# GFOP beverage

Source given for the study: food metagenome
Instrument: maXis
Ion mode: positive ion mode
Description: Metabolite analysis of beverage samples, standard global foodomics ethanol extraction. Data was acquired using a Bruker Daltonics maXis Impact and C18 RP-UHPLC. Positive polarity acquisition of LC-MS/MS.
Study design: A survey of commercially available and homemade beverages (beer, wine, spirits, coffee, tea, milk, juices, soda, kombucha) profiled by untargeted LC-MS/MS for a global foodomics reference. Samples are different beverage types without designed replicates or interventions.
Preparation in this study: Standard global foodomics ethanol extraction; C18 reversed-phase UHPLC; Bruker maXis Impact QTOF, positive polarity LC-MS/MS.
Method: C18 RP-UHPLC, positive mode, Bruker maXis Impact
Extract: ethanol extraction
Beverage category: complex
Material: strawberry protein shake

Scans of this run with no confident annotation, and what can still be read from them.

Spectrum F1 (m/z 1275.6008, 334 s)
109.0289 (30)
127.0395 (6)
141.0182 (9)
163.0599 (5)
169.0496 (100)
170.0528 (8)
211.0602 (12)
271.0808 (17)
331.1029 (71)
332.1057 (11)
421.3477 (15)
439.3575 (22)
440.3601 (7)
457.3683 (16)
[M+H]+ of C61H94O28; probably Soyasaponin Af, CC(=O)OCC1OC(OC2C(O)COC(OC3C(O)C(C)(C)CC4C5=CCC6C7(C)CCC(OC8OC(C(=O)O)C(O)C(O)C8OC8OC(CO)C(O)C(O)C8O)C(C)(CO)C7CCC6(C)C5(C)CCC43C)C2O)C(OC(C)=O)C(OC(C)=O)C1OC(C)=O or a near isomer. Class: Organooxygen compounds. Confidence 0.78.
Chance of each structure for C61H94O28 [M+H]+: Soyasaponin Af, CC(=O)OCC1OC(OC2C(O)COC(OC3C(O)C(C)(C)CC4C5=CCC6C7(C)CCC(OC8OC(C(=O)O)C(O)C(O)C8OC8OC(CO)C(O)C(O)C8O)C(C)(CO)C7CCC6(C)C5(C)CCC43C)C2O)C(OC(C)=O)C(OC(C)=O)C1OC(C)=O 78%; none of these 22%
Annotated peaks: 109.0289 C6H5O2+; 127.0395 C6H7O3+; 141.0182 C6H5O4+; 163.0599 C6H11O5+; 169.0496 C8H9O4+; 211.0602 C10H11O5+; 271.0808 C12H15O7+; 331.1029 C14H19O9+; 421.3477 C30H45O+; 439.3575 C30H47O2+; 457.3683 C30H49O3+

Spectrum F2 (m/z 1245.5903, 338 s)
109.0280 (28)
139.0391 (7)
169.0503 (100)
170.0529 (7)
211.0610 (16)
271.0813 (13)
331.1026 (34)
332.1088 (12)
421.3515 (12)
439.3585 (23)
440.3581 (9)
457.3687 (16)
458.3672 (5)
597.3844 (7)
[M+H]+ of C60H92O27; a weak lead is Soyasaponin Ah, CC(=O)OCC1OC(OC2C(O)COC(OC3C(O)C(C)(C)CC4C5=CCC6C7(C)CCC(OC8OC(C(=O)O)C(O)C(O)C8OC8OCC(O)C(O)C8O)C(C)(CO)C7CCC6(C)C5(C)CCC43C)C2O)C(OC(C)=O)C(OC(C)=O)C1OC(C)=O or something close to it. Confidence 0.69.
Chance of each structure for C60H92O27 [M+H]+: Soyasaponin Ah, CC(=O)OCC1OC(OC2C(O)COC(OC3C(O)C(C)(C)CC4C5=CCC6C7(C)CCC(OC8OC(C(=O)O)C(O)C(O)C8OC8OCC(O)C(O)C8O)C(C)(CO)C7CCC6(C)C5(C)CCC43C)C2O)C(OC(C)=O)C(OC(C)=O)C1OC(C)=O 69%; none of these 31%
Annotated peaks: 109.0280 C6H5O2+; 139.0391 C7H7O3+; 169.0503 C8H9O4+; 211.0610 C10H11O5+; 271.0813 C12H15O7+; 331.1026 C14H19O9+; 421.3515 C23H49O6+; 439.3585 C30H47O2+; 457.3687 C30H49O3+

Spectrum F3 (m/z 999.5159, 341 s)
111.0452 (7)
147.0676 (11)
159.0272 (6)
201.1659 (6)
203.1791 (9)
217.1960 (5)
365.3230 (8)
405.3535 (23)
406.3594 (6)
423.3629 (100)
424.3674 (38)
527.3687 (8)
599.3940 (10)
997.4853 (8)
Ion C50H79O20+, likely [M+H]+ of C50H78O20; structure open. Confidence 0.80.
Annotated peaks: 111.0452 C6H7O2+; 203.1791 C15H23+; 217.1960 C16H25+; 365.3230 C27H41+; 405.3535 C30H45+; 423.3629 C30H47O+; 599.3940 C36H55O7+

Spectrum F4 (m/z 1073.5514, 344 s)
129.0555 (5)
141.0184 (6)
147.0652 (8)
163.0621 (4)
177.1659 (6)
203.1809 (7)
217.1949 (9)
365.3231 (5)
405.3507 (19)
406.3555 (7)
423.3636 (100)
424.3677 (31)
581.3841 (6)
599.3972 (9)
Ion C53H85O22+, likely [M+H]+ of C53H84O22; structure open. Confidence 0.81.
Annotated peaks: 129.0555 C6H9O3+; 141.0184 C6H5O4+; 147.0652 C6H11O4+; 203.1809 C15H23+; 217.1949 C16H25+; 365.3231 C27H41+; 405.3507 C30H45+; 423.3636 C30H47O+; 599.3972 C36H55O7+

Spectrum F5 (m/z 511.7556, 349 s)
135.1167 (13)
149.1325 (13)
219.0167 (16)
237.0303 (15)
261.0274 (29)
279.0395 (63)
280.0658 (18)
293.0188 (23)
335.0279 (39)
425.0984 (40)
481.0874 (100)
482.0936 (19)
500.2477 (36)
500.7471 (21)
Low-mass fragments fit 149.1325 C11H17+, 135.1167 C10H15+.

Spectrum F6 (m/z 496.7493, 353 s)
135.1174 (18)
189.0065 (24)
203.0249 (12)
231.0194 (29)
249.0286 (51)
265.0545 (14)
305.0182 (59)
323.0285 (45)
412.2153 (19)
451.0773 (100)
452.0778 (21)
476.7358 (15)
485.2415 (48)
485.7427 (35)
Low-mass fragments fit 135.1174 C10H15+.

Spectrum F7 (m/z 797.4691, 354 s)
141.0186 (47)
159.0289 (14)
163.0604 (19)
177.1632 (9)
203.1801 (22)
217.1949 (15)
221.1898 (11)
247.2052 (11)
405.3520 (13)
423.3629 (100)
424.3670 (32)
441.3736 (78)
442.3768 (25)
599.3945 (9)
[M+H]+ of C42H68O14; a weak lead is Soyasaponin III, CC1(C)CC(O)C2(C)CCC3(C)C(=CCC4C5(C)CCC(OC6OC(C(=O)O)C(O)C(O)C6OC6OC(CO)C(O)C(O)C6O)C(C)(CO)C5CCC43C)C2C1 or something close to it. Class: Prenol lipids. Confidence 0.69.
Chance of each structure for C42H68O14 [M+H]+: Soyasaponin III, CC1(C)CC(O)C2(C)CCC3(C)C(=CCC4C5(C)CCC(OC6OC(C(=O)O)C(O)C(O)C6OC6OC(CO)C(O)C(O)C6O)C(C)(CO)C5CCC43C)C2C1 69%; CC1(C)CC2C3=CCC4C5(C)CCC(OC6OC(C(=O)O)C(O)C(O)C6OC6OC(CO)C(O)C(O)C6O)C(C)(CO)C5CCC4(C)C3(C)CCC2(C)CC1O 7%; none of these 24%
Annotated peaks: 141.0186 C6H5O4+; 159.0289 C6H7O5+; 163.0604 C6H11O5+; 177.1632 C13H21+; 203.1801 C15H23+; 217.1949 C16H25+; 221.1898 C15H25O+; 247.2052 C17H27O+; 405.3520 C30H45+; 423.3629 C30H47O+; 441.3736 C30H49O2+; 599.3945 C36H55O7+

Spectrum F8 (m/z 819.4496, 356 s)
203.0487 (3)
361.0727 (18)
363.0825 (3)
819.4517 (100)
[M+Na]+ of C42H68O14; a weak lead is Soyasaponin III, CC1(C)CC(O)C2(C)CCC3(C)C(=CCC4C5(C)CCC(OC6OC(C(=O)O)C(O)C(O)C6OC6OC(CO)C(O)C(O)C6O)C(C)(CO)C5CCC43C)C2C1 or something close to it. Confidence 0.51.
Chance of each structure for C42H68O14 [M+Na]+: Soyasaponin III, CC1(C)CC(O)C2(C)CCC3(C)C(=CCC4C5(C)CCC(OC6OC(C(=O)O)C(O)C(O)C6OC6OC(CO)C(O)C(O)C6O)C(C)(CO)C5CCC43C)C2C1 51%; CC1(C)CC2C3=CCC4C5(C)CCC(OC6OC(C(=O)O)C(O)C(O)C6OC6OC(CO)C(O)C(O)C6O)C(C)(CO)C5CCC4(C)C3(C)CCC2(C)CC1O 14%; none of these 35%
Annotated peaks: 361.0727 C21H13O6+; 819.4517 C42H68NaO14+ precursor
